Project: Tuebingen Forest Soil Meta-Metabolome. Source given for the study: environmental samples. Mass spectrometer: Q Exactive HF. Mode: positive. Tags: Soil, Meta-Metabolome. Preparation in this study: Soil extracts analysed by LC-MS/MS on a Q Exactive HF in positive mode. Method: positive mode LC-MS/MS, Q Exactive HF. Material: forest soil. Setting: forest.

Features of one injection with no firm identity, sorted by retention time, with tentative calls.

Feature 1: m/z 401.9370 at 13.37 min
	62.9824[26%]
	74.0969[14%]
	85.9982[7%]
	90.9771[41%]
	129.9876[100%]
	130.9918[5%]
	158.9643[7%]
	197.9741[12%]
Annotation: Likely inorganic or metal-containing ion. (p = 0.80)

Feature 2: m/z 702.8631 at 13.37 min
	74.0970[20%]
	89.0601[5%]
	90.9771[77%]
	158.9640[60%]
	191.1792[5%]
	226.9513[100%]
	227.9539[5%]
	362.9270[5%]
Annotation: By mass alone: 89.0601 C4H9O2+, 74.0970 C4H12N+. No confident formula. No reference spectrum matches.

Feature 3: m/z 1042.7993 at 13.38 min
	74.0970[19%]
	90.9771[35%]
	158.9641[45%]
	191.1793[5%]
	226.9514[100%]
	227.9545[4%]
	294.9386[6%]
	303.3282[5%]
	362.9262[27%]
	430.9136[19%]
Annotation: Probably not a sample metabolite as such: salt cluster ion, C15H11O26F6Na14+. (p = 0.90)

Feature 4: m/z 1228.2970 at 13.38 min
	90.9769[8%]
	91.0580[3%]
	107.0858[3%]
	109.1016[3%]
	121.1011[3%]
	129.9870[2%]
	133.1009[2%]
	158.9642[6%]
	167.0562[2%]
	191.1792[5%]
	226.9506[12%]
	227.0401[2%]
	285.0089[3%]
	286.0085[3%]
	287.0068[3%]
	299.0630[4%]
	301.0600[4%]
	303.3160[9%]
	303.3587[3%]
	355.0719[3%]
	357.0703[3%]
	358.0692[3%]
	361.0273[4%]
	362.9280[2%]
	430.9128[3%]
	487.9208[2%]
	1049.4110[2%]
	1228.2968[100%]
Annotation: By mass alone: 167.0562 C6H7N4O2+, 109.1016 C8H13+, 107.0858 C8H11+. No confident formula. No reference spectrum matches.

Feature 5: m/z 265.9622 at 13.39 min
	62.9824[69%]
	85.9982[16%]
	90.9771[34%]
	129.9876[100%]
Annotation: Likely inorganic or metal-containing ion. (p = 0.80)

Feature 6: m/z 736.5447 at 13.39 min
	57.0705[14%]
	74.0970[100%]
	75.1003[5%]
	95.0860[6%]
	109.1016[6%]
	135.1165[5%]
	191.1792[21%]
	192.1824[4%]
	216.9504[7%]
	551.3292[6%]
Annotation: By mass alone: 109.1016 C8H13+, 95.0860 C7H11+, 74.0970 C4H12N+. No confident formula. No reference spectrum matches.

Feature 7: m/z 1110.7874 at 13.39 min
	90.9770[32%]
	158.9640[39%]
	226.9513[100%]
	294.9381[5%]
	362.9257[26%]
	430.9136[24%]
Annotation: Probably not a sample metabolite as such: salt cluster ion, C16H12O28F6Na15+. (p = 0.89)

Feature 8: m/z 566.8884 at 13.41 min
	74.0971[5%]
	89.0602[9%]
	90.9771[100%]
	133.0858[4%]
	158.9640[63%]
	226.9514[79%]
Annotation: Likely inorganic or metal-containing ion. (p = 0.80)

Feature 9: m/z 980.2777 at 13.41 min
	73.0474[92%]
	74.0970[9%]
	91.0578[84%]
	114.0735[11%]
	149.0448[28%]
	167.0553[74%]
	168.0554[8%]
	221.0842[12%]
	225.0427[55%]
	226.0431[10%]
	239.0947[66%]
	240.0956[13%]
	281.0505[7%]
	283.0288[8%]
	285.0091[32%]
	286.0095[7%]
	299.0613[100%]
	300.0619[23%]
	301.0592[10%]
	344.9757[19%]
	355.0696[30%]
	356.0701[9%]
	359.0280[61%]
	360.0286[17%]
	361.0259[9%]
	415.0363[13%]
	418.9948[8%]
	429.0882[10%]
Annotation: Likely siloxane background ion. (p = 0.95)

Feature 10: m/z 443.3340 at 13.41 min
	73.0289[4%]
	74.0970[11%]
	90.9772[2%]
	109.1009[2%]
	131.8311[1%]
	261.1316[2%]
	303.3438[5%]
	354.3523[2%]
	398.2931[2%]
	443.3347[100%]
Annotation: Ion formula C23H48NaO6+; adduct and structure open. This ion alone may not settle the call.

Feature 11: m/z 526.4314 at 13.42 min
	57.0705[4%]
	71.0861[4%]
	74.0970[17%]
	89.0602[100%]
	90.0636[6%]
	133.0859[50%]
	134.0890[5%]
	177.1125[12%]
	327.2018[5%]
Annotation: Ion formula probably C27H60NO8+. Likely class: Organooxygen compounds. (p = 0.62).
Fragment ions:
  57.0705 C4H9+
  71.0861 C5H11+
  327.2018 C14H31O8+
Possible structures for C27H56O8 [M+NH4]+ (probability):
  CCCCCCCCCCCCCOCCOCCOCCOCCOCCOCCOCCO, p=24%
  CC(C)CCCCCCCCCCOCCOCCOCCOCCOCCOCCOCCO, p=3%
  CCCCCCCCCCCC(C)OCCOCCOCCOCCOCCOCCOCCO (in silico), p=3%
  not listed, p=70%

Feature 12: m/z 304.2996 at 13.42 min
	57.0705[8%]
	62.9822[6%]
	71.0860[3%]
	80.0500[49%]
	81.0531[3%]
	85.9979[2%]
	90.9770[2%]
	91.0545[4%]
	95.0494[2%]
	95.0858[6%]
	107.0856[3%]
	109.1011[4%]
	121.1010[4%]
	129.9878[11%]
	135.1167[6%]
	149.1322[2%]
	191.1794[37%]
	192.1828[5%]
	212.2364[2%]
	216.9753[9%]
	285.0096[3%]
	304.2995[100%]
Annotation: [M]+ of C21H38N; probably Cetylpyridinium, CCCCCCCCCCCCCCCC[n+]1ccccc1 or a near isomer. Likely class: Pyridines and derivatives. (p = 0.85).
Fragment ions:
  57.0705 C4H9+
  71.0860 C5H11+
  80.0500 C5H6N+
  91.0545 C7H7+
  95.0858 C7H11+
  107.0856 C8H11+
  109.1011 C8H13+
  149.1322 C11H17+
  191.1794 C14H23+
  304.2995 C21H38N+ precursor
Possible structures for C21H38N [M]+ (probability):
  Cetylpyridinium, CCCCCCCCCCCCCCCC[n+]1ccccc1, p=85%
  not listed, p=15%

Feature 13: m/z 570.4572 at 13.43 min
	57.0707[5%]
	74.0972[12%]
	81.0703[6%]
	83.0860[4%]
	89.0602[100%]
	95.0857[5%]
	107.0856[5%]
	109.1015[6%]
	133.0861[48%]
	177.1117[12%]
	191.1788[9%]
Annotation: Ion formula probably C29H64NO9+. Likely class: Organooxygen compounds. (p = 0.83).
Fragment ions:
  57.0707 C4H9+
  81.0703 C6H9+
  83.0860 C6H11+
  89.0602 C4H9O2+
  95.0857 C7H11+
  107.0856 C8H11+
  109.1015 C8H13+
  177.1117 C8H17O4+
  191.1788 C14H23+
Possible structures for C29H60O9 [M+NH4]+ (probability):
  CCCCCCCCCCCCCOCCOCCOCCOCCOCCOCCOCCOCCO, p=19%
  not listed, p=81%

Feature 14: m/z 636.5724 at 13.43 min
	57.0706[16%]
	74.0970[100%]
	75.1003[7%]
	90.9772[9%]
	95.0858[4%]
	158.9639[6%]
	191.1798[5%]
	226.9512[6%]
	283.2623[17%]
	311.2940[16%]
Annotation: By mass alone: 74.0970 C4H12N+. Formula candidates: C43H74NO2+ (50% of fragment height). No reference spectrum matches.

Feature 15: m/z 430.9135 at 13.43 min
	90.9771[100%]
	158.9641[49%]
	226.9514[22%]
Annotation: Probably not a sample metabolite as such: salt cluster ion, C6H6O12Na7+. (p = 0.84)

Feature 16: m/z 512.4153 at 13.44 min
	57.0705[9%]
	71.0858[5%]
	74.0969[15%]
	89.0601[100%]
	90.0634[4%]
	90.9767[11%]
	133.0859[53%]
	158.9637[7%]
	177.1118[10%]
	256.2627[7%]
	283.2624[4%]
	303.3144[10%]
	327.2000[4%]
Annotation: [M+NH4]+ of C26H54O8; a weak lead is Dodecylheptaglycol, CCCCCCCCCCCCOCCOCCOCCOCCOCCOCCOCCO or something close to it. Likely class: Organooxygen compounds. (p = 0.58).
Fragment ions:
  57.0705 C4H9+
  71.0858 C5H11+
  89.0601 C4H9O2+
  177.1118 C8H17O4+
Possible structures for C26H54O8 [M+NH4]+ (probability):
  Dodecylheptaglycol, CCCCCCCCCCCCOCCOCCOCCOCCOCCOCCOCCO, p=58%
  not listed, p=42%

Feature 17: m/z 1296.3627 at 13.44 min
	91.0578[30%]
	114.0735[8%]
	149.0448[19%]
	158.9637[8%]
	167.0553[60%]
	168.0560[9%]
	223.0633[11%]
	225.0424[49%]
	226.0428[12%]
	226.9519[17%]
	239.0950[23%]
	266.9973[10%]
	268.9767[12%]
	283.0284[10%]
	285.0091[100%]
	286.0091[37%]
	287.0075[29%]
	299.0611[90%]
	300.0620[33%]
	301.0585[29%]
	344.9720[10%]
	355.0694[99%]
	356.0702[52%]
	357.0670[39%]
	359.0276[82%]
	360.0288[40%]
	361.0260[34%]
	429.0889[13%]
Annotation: Likely siloxane background ion. (p = 0.95)

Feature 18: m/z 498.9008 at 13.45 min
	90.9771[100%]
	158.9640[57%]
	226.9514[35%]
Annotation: Probably not a sample metabolite as such: salt cluster ion, C7H3O10F6Na6+. (p = 0.96)

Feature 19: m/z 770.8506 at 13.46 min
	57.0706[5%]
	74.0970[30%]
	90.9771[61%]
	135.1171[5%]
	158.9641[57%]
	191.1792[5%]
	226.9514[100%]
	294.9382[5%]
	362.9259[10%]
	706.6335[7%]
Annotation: Probably not a sample metabolite as such: salt cluster ion, C11H11O22Na12+. This scan alone may not settle the call. (p = 0.87)
